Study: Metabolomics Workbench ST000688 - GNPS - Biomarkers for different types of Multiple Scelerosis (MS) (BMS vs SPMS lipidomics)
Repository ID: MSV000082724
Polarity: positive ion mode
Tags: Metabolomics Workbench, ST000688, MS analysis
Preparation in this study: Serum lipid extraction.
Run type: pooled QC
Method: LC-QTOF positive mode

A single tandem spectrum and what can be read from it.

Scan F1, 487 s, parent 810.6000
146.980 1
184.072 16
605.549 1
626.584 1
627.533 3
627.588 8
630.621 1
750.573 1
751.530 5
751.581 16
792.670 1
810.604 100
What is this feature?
A weak lead: PC 38:4, C46H84NO8P, [M+H]+. A better scan would help confirm this.
Peak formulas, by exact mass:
  810.604 = C46H85NO8P+ precursor
  751.530 = C43H76O8P+
  750.573 = C44H81NO6P+
  627.533 = C41H71O4+
  626.584 = C42H76NO2+
  605.549 = C39H73O4+
  184.072 = C5H15NO4P+
